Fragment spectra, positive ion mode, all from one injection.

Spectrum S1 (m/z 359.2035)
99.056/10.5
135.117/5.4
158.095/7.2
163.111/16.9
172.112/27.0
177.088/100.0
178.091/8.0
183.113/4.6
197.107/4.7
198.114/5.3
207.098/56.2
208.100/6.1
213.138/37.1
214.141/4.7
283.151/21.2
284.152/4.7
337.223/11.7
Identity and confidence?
The ion is C14H27N6O5+. Class: Organonitrogen compounds. This scan alone may not settle the call. Retention time: 395 s.
Structure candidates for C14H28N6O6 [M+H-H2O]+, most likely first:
COCN(CO)c1nc(N(COC)COC)nc(N(COC)COC)n1 0.30
other 0.70
Fragment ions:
m/z 99.056 C4H7N2O+
m/z 135.117 C10H15+
m/z 177.088 C7H9N6+
m/z 183.113 C9H15N2O2+
m/z 283.151 C11H19N6O3+

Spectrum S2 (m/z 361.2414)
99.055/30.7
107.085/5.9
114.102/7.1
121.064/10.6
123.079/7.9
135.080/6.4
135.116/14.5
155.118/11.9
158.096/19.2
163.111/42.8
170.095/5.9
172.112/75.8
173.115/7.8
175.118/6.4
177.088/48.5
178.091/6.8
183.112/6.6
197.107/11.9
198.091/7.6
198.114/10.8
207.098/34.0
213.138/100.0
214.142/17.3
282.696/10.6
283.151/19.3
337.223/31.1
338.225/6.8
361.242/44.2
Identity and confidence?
Small ions: 172.112 C12H14N+, 170.095 C12H12N+, 158.096 C11H12N+, 155.118 C8H15N2O+, 135.116 C10H15+, 114.102 C5H12N3+, 107.085 C8H11+, 99.055 C4H7N2O+. Retention time: 399 s.

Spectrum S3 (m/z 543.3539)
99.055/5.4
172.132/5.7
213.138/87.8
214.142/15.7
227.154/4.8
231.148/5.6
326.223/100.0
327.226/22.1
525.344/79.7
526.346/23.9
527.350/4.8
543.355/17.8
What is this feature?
Ranked ion formulas (unconfirmed): C30H47N4O5+ (87% of fragment height). Neutral losses: H2O to 525.344. Small ions: 99.055 C4H7N2O+. Retention time: 409 s.

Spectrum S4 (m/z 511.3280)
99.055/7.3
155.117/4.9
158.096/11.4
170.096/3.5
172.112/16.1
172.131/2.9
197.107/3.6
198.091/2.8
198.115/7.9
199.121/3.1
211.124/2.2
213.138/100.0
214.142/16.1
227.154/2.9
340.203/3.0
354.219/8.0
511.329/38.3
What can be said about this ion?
Small ions: 172.112 C12H14N+, 158.096 C11H12N+, 99.055 C4H7N2O+. Retention time: 421 s.

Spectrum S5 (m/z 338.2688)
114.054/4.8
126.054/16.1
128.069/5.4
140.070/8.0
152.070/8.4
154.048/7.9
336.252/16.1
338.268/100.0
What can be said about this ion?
[M+H]+ of C20H35NO3; probably CCCCCCCCCCCCCC(=O)c1c(O)c(C)n(C)c1O or a near isomer. Retention time: 423 s.
Structure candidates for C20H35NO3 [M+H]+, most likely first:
CCCCCCCCCCCCCC(=O)c1c(O)c(C)n(C)c1O 0.19
CC(C)CCCCCCCCCCC(O)=C1C(=O)C(C)N(C)C1=O (in silico) 0.07
3-(1-hydroxypentadecylidene)-1-methylpyrrolidine-2,4-dione, CCCCCCCCCCCCCCC(O)=C1C(=O)CN(C)C1=O 0.05
CCC(C)CCCCCCCCCCC(O)=C1C(=O)CN(C)C1=O 0.04
other 0.65
Fragment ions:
m/z 114.054 C5H8NO2+
m/z 126.054 C6H8NO2+
m/z 128.069 C6H10NO2+
m/z 140.070 C7H10NO2+
m/z 152.070 C8H10NO2+
m/z 338.268 C20H36NO3+ (precursor)

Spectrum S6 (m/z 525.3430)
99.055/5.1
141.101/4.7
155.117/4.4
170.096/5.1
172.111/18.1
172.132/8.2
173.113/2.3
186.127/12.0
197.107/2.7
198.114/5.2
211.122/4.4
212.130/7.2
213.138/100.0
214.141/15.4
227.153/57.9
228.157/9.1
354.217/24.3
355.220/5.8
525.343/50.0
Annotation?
Best ion formula, uncertain: C30H45N4O4+. Retention time: 429 s.
Structure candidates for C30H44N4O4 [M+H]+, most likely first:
CC(=CC(C(C)C)N(C)C(=O)C(NC(=O)C1N(C)Cc2[nH]c3ccccc3c2C1(C)C)C(C)(C)C)C(=O)O 0.12
CC(=CC(C(C)C)N(C)C(=O)C(NC(=O)C1N(C)Cc2c(c3ccccc3n2C)C1(C)C)C(C)C)C(=O)O (in silico) 0.09
CC(=CC(C(C)C)N(C)C(=O)C(NC(=O)C1NCc2c(c3ccccc3n2C)C1(C)C)C(C)(C)C)C(=O)O 0.08
other 0.71
Fragment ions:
m/z 99.055 C4H7N2O+
m/z 141.101 C7H13N2O+
m/z 155.117 C8H15N2O+
m/z 170.096 C12H12N+
m/z 172.111 C12H14N+
m/z 172.132 C9H18NO2+
m/z 186.127 C13H16N+
m/z 211.122 C14H15N2+
m/z 213.138 C14H17N2+
m/z 227.153 C15H19N2+
m/z 354.217 C21H28N3O2+
m/z 525.343 C30H45N4O4+ (precursor)

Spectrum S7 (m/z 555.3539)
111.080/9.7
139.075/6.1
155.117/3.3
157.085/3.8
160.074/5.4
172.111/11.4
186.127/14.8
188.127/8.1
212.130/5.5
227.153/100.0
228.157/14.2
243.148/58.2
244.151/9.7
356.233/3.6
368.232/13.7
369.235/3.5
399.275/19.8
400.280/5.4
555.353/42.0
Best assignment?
Small ions: 172.111 C12H14N+, 111.080 C7H11O+. Retention time: 433 s.

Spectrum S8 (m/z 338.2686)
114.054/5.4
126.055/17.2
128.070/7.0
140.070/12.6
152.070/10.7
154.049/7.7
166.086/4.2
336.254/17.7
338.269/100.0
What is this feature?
The ion is C20H36NO3+. Retention time: 457 s.
Fragment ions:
m/z 114.054 C5H8NO2+
m/z 126.055 C6H8NO2+
m/z 128.070 C6H10NO2+
m/z 140.070 C7H10NO2+
m/z 152.070 C8H10NO2+
m/z 154.049 C7H8NO3+
m/z 166.086 C9H12NO2+
m/z 338.269 C20H36NO3+ (precursor)

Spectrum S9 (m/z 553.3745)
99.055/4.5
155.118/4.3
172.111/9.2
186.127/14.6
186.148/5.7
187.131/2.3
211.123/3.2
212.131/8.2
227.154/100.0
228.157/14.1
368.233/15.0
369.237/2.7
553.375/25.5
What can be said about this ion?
C32H49N4O4+; most likely C32H48N4O4 as [M+H]+. No structure assigned. Class: Carboxylic acids and derivatives. Retention time: 460 s.
Structure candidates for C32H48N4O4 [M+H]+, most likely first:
COC(=O)C(C)=CC(C(C)C)N(C)C(=O)C(NC(=O)C1N(C)Cc2c(c3ccccc3n2C)C1(C)C)C(C)(C)C 0.46
other 0.54
Fragment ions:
m/z 99.055 C4H7N2O+
m/z 155.118 C8H15N2O+
m/z 172.111 C12H14N+
m/z 186.127 C13H16N+
m/z 186.148 C10H20NO2+
m/z 227.154 C15H19N2+
m/z 368.233 C22H30N3O2+
m/z 553.375 C32H49N4O4+ (precursor)

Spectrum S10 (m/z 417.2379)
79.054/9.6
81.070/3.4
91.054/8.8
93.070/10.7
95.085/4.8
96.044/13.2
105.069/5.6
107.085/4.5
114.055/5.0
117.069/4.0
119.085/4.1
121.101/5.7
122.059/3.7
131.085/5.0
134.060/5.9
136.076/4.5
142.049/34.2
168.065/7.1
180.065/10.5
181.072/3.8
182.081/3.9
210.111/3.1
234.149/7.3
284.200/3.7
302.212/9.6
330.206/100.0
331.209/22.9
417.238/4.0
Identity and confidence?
Ranked ion formulas (unconfirmed): C23H33N2O5+ (93% of fragment height). If right, neutral C23H32N2O5, [M+H]+. If C23H33N2O5+: assigned ions: 330.206 C20H28NO3+, 302.212 C19H28NO2+, 234.149 C14H20NO2+, 180.065 C9H10NO3+, 168.065 C8H10NO3+, 142.049 C6H8NO3+, 136.076 C8H10NO+, 134.060 C8H8NO+, 131.085 C10H11+, 121.101 C9H13+, 119.085 C9H11+, 117.069 C9H9+, 114.055 C5H8NO2+, 107.085 C8H11+, 105.069 C8H9+, 96.044 C5H6NO+, 95.085 C7H11+, 93.070 C7H9+, 91.054 C7H7+, 79.054 C6H7+. Retention time: 474 s.

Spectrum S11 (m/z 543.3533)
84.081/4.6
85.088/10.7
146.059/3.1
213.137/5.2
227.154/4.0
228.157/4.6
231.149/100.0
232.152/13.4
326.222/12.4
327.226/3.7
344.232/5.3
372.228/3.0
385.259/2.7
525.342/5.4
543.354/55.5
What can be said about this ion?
Ranked ion formulas (unconfirmed): C30H47N4O5+ (100% of fragment height). Retention time: 479 s.

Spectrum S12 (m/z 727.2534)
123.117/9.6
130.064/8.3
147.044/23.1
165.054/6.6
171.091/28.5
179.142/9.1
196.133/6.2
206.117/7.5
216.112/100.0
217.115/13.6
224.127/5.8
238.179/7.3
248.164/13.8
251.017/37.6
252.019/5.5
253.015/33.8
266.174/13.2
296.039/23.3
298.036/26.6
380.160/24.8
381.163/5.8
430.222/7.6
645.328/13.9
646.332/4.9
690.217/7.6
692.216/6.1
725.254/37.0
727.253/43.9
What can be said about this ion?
Small ions: 171.091 C11H11N2+, 130.064 C9H8N+, 123.117 C9H15+. Retention time: 491 s.

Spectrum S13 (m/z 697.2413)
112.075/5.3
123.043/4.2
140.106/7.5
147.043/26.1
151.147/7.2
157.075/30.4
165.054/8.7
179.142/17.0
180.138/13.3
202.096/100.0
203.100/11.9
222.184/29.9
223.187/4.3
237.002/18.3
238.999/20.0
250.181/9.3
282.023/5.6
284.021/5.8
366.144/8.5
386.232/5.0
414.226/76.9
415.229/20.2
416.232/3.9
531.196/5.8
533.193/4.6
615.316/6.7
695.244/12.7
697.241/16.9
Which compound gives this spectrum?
Small ions: 157.075 C10H9N2+, 112.075 C6H10NO+. Retention time: 503 s.

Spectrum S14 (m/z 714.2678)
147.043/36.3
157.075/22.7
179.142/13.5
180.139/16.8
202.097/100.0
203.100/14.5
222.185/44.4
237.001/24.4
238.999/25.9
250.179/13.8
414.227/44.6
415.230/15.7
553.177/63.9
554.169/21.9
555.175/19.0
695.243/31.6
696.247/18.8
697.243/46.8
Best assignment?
Ranked ion formulas (unconfirmed): C29H45N3NaO16+ (90% of fragment height). Small ions: 157.075 C10H9N2+. Retention time: 504 s.

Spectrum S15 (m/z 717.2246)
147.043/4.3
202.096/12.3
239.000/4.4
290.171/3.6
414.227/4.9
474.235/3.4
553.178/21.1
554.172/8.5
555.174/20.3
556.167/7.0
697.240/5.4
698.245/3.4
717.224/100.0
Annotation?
Ranked ion formulas (unconfirmed): C35H38N2NaO13+ (87% of fragment height). Retention time: 505 s.

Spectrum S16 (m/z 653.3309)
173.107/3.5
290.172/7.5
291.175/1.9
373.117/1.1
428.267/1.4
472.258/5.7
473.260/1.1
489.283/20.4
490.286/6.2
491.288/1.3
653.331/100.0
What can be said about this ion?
C36H46N4NaO6+; most likely C36H46N4O6 as [M+Na]+. No structure assigned. Retention time: 517 s.
Fragment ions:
m/z 173.107 C11H13N2+
m/z 290.172 C15H25NNaO3+
m/z 373.117 C22H17N2O4+
m/z 653.331 C36H46N4NaO6+ (precursor)

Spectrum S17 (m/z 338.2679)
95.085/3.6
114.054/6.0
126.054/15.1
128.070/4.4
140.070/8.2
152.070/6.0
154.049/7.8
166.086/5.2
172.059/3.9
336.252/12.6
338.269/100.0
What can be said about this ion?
[M+H]+ of C20H35NO3; probably CCCCCCCCCCCCCC(=O)c1c(O)c(C)n(C)c1O or a near isomer. Retention time: 525 s.
Structure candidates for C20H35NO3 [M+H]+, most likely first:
CCCCCCCCCCCCCC(=O)c1c(O)c(C)n(C)c1O 0.19
CC(C)CCCCCCCCCCC(O)=C1C(=O)C(C)N(C)C1=O (in silico) 0.07
3-(1-hydroxypentadecylidene)-1-methylpyrrolidine-2,4-dione, CCCCCCCCCCCCCCC(O)=C1C(=O)CN(C)C1=O 0.05
CCC(C)CCCCCCCCCCC(O)=C1C(=O)CN(C)C1=O 0.04
other 0.65
Fragment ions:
m/z 95.085 C7H11+
m/z 114.054 C5H8NO2+
m/z 126.054 C6H8NO2+
m/z 128.070 C6H10NO2+
m/z 140.070 C7H10NO2+
m/z 152.070 C8H10NO2+
m/z 154.049 C7H8NO3+
m/z 166.086 C9H12NO2+
m/z 338.269 C20H36NO3+ (precursor)

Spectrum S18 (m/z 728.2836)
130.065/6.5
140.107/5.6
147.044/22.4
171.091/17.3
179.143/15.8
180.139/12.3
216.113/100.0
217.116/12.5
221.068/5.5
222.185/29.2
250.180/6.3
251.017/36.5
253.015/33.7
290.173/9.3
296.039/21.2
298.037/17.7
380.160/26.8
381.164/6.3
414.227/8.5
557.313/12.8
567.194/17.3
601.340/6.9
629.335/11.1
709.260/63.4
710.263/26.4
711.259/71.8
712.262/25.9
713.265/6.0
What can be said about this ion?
Small ions: 171.091 C11H11N2+, 140.107 C8H14NO+, 130.065 C9H8N+. Retention time: 535 s.

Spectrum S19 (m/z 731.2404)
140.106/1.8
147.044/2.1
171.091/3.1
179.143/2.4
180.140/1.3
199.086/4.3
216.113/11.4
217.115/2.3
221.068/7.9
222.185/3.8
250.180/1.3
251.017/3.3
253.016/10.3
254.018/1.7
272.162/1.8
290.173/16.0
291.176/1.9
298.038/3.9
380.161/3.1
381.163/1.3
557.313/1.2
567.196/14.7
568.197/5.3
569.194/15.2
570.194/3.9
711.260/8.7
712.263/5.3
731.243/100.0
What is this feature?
[M+Na]+ of C36H45BrN4O6; best candidate, uncertain: Jasplakinolide, CC1=CC(C)CC(C)OC(=O)CC(c2ccc(O)cc2)N=C(O)C(Cc2c(Br)[nH]c3ccccc23)N(C)C(=O)C(C)N=C(O)C(C)C1. Retention time: 547 s.
Structure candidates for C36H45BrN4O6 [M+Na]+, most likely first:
Jasplakinolide, CC1=CC(C)CC(C)OC(=O)CC(c2ccc(O)cc2)N=C(O)C(Cc2c(Br)[nH]c3ccccc23)N(C)C(=O)C(C)N=C(O)C(C)C1 0.52
other 0.48
Fragment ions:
m/z 140.106 C8H14NO+
m/z 147.044 C9H7O2+
m/z 171.091 C11H11N2+
m/z 179.143 C12H19O+
m/z 199.086 C12H11N2O+
m/z 216.113 C12H14N3O+
m/z 221.068 C12H10N2NaO+
m/z 222.185 C14H24NO+
m/z 250.180 C15H24NO2+
m/z 272.162 C15H23NNaO2+
m/z 290.173 C15H25NNaO3+
m/z 731.243 C36H45BrN4NaO6+ (precursor)

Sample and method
Sample origin: Dictyonella (sponge)
Preparation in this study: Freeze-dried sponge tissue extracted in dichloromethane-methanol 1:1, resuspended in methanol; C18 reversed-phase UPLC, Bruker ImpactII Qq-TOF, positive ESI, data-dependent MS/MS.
Material: frozen sponge tissue
Extract: dichloromethane-methanol (1:1)
Setting: Solomon Islands
Method: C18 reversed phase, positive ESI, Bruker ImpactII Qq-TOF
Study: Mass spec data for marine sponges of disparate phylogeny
Keywords: Marine sponge, Natural products
